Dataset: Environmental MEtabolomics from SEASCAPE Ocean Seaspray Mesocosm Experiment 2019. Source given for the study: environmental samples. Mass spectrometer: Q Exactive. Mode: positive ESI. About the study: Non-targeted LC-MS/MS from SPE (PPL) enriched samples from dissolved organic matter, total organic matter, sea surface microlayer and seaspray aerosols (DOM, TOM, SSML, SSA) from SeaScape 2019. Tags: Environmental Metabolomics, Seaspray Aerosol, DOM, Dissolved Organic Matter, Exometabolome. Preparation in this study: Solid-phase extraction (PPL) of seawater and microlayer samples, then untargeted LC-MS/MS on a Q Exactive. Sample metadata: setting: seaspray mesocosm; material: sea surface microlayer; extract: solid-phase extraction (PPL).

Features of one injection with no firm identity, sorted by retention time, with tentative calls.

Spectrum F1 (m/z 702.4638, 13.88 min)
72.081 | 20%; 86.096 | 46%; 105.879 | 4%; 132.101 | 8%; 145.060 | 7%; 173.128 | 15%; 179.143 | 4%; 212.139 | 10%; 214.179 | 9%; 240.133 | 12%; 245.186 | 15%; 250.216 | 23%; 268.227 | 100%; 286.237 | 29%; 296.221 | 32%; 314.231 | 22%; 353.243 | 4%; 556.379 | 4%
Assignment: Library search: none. Formula candidates: C34H64N5O10+ (92% of fragment height). Fragments with one fitting formula: 173.128 C8H17N2O2+, 145.060 C5H9N2O3+, 86.096 C5H12N+, 72.081 C4H10N+. Possible markers: 86.096 (leucine or isoleucine immonium).

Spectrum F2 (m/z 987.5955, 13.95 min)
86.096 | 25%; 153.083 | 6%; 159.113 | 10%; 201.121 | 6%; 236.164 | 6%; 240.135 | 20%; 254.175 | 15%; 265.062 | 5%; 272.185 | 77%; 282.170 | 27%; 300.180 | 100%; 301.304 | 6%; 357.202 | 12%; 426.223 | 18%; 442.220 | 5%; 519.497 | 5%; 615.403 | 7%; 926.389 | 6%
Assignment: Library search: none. No confident formula. Fragments with one fitting formula: 159.113 C7H15N2O2+, 86.096 C5H12N+. Possible markers: 86.096 (leucine or isoleucine immonium).

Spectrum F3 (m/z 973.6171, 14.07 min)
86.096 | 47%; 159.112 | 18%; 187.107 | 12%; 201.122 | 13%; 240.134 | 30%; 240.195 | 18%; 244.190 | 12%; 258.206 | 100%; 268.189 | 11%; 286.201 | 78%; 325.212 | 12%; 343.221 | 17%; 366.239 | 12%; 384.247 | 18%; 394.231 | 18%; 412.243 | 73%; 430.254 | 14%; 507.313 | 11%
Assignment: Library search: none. No confident formula. Fragments with one fitting formula: 159.112 C7H15N2O2+, 86.096 C5H12N+. Possible markers: 86.096 (leucine or isoleucine immonium).

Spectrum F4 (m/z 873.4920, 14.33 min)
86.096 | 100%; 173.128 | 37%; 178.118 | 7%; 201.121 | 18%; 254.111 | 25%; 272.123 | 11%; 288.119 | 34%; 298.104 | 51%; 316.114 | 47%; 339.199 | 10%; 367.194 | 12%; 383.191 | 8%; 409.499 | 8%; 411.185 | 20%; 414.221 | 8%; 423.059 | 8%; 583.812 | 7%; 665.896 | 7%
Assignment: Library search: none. No confident formula. Fragments with one fitting formula: 173.128 C8H17N2O2+, 86.096 C5H12N+. Possible markers: 86.096 (leucine or isoleucine immonium).

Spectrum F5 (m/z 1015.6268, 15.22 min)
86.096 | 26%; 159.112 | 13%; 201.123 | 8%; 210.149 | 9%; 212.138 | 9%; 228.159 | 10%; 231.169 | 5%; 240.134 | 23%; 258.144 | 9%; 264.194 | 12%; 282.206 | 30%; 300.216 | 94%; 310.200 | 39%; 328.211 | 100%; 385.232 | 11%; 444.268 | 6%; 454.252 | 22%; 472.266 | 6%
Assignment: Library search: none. No confident formula. Fragments with one fitting formula: 159.112 C7H15N2O2+, 86.096 C5H12N+. Possible markers: 86.096 (leucine or isoleucine immonium).

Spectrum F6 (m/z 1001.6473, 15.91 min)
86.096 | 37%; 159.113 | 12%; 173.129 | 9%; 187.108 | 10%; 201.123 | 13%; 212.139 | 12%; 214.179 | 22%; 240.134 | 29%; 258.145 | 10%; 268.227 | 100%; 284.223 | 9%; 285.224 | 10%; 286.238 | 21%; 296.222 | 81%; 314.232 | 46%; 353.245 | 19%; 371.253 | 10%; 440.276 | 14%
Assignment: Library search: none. No confident formula. Fragments with one fitting formula: 159.113 C7H15N2O2+, 86.096 C5H12N+. Possible markers: 86.096 (leucine or isoleucine immonium).

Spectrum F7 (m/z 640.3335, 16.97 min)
72.080 | 100% (C4H10N+); 84.080 | 11% (C5H10N+); 86.879 | 5%; 100.076 | 10% (C5H10NO+); 120.081 | 42% (C8H10N+); 140.071 | 5% (C7H10NO2+); 194.118 | 13% (C11H16NO2+); 211.144 | 23% (C11H19N2O2+); 214.123 | 15% (C14H16NO+); 221.128 | 7% (C12H17N2O2+); 239.138 | 50% (C12H19N2O3+); 242.117 | 11% (C15H16NO2+); 259.144 | 38% (C15H19N2O2+); 271.157 | 5%; 283.128 | 27% (C13H19N2O5+); 338.373 | 5%; 607.295 | 4%; 629.335 | 5%
Assignment: Best ion formula, uncertain: C33H46N5O8+. Confidence 0.81.

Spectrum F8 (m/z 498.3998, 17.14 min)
66.071 | 5%; 69.069 | 8% (C5H9+); 77.932 | 8%; 83.085 | 6% (C6H11+); 89.059 | 93% (C4H9O2+); 90.985 | 5%; 97.100 | 16% (C7H13+); 111.117 | 24% (C8H15+); 133.086 | 100% (C6H13O3+); 133.918 | 5%; 149.171 | 6%; 177.112 | 28% (C8H17O4+); 195.122 | 8% (C8H19O5+); 239.148 | 8% (C10H23O6+); 283.175 | 30% (C12H27O7+); 288.056 | 5%; 289.266 | 5%; 454.343 | 5%
Assignment: Best ion formula, uncertain: C25H56NO8+. Confidence 0.67.
Candidates for C25H52O8 [M+NH4]+, with the chance of each: OCCCCCCCCCCCCCOCCOCCOCCOCCOCCOCCO (in silico), p=0.09; CCCCCCCCCCCC(O)COCCOCCOCCOCCOCCOCCO (in silico), p=0.03; something else, p=0.88

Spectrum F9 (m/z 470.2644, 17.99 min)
72.080 | 11% (C4H10N+); 120.081 | 100% (C8H10N+); 140.071 | 3%; 184.133 | 7% (C10H18NO2+); 214.122 | 17% (C14H16NO+); 242.117 | 7% (C15H16NO2+); 259.144 | 5% (C15H19N2O2+)
Assignment: Best ion formula, uncertain: C26H36N3O5+. Confidence 0.69.

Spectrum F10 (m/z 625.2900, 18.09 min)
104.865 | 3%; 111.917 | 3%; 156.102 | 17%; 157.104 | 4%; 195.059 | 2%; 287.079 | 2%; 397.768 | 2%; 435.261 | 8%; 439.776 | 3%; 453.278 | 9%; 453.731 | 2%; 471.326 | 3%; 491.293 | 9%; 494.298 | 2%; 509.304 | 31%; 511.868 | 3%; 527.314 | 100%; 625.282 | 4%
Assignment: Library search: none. No confident formula. Precursor loses H3PO4 to 527.314. Fragments with one fitting formula: 156.102 C8H14NO2+.

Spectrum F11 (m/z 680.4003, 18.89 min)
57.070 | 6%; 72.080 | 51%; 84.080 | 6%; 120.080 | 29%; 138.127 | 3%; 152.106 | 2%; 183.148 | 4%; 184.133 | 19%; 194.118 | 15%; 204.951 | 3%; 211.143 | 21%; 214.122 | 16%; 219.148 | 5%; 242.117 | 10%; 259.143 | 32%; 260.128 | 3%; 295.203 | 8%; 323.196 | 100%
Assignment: Best ion formula, uncertain: C36H58NO11+. This ion alone may not settle the call.

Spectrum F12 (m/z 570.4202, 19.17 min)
71.085 | 3%; 85.101 | 2%; 87.044 | 28% (C4H7O2+); 89.059 | 61% (C4H9O2+); 103.039 | 100% (C4H7O3+); 103.075 | 5% (C5H11O2+); 104.042 | 4%; 107.070 | 6% (C4H11O3+); 121.086 | 3%; 131.070 | 16% (C6H11O3+); 133.086 | 50% (C6H13O3+); 134.089 | 3%; 147.065 | 9% (C6H11O4+); 163.096 | 4% (C7H15O4+); 175.096 | 7% (C8H15O4+); 177.112 | 9% (C8H17O4+); 227.200 | 88% (C14H27O2+); 228.204 | 12%
Assignment: C28H60NO10+; most likely C28H56O10 as [M+NH4]+. No structure assigned. Class: Carboxylic acids and derivatives. This scan alone may not settle the call. Confidence 0.92.
Candidates for C28H56O10 [M+NH4]+, with the chance of each: CCCCCCCCCCCCOC(=O)COCCOCCOCCOCCOCCOCCOCCO (in silico), p=0.10; CCCCCCCCCCCCOCCOCCOCCOCCOCCOCCOCCOCC(=O)O, p=0.05; something else, p=0.85

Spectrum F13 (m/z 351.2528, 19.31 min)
73.064 | 19% (C4H9O+); 93.069 | 10% (C7H9+); 107.085 | 9% (C8H11+); 121.101 | 32% (C9H13+); 133.101 | 6% (C10H13+); 147.116 | 6% (C11H15+); 149.095 | 37% (C10H13O+); 151.111 | 17% (C10H15O+); 153.128 | 24% (C10H17O+); 157.100 | 7%; 161.201 | 6%; 163.111 | 25% (C11H15O+); 165.090 | 11% (C10H13O2+); 177.125 | 11%; 181.122 | 58% (C11H17O2+); 263.201 | 51% (C17H27O2+ (loss of C4H8O2)); 319.226 | 100% (C20H31O3+ (loss of CH4O)); 351.254 | 40% (C21H35O4+ precursor)
Assignment: C21H35O4+; most likely C21H34O4 as [M+H]+. No structure assigned. Confidence 0.70.

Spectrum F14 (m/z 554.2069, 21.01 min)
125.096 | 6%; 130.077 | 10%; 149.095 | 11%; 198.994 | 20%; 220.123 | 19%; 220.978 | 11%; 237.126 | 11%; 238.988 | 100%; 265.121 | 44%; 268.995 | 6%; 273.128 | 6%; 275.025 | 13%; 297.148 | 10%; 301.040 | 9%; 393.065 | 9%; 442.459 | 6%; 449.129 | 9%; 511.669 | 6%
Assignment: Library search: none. Formula candidates: C22H36NO15+ (84% of fragment height). If C22H36NO15+: assigned ions: 449.129 C18H25O13+, 393.065 C14H17O13+, 301.040 C8H13O12+, 297.148 C19H21O3+, 273.128 C20H17O+, 265.121 C18H17O2+, 238.988 C2H7O13+, 237.126 C17H17O+, 220.978 C2H5O12+, 149.095 C10H13O+, 125.096 C8H13O+.

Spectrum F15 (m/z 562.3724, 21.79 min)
81.069 | 9% (C6H9+); 95.084 | 13% (C7H11+); 109.100 | 11% (C8H13+); 119.880 | 9%; 149.022 | 13% (C8H5O3+); 153.054 | 13% (C8H9O3+); 169.976 | 9%; 191.105 | 12%; 193.049 | 75% (C10H9O4+); 209.117 | 100% (C12H17O3+); 219.099 | 9%; 224.162 | 11%; 237.112 | 39% (C13H17O4+); 253.028 | 9%; 272.930 | 8%; 281.293 | 25%; 307.263 | 34% (C20H35O2+); 310.915 | 8%
Assignment: Best ion formula, uncertain: C32H52NO7+. Confidence 0.58.

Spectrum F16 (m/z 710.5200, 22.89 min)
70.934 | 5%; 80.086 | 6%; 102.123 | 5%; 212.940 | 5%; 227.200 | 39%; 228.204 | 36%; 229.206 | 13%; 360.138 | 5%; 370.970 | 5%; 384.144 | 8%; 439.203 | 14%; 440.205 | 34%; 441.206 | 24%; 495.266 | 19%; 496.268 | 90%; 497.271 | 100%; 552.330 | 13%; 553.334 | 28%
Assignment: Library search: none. Formula candidates: C40H72NO9+ (47% of fragment height).

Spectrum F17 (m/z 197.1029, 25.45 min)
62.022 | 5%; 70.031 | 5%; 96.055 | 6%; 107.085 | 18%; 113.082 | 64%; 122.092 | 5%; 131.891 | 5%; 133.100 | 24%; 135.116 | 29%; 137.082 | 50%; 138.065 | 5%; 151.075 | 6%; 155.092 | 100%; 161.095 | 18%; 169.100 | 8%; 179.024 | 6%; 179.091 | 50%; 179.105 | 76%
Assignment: Ion formula C8H13N4O2+; adduct and structure open. This scan alone may not settle the call.
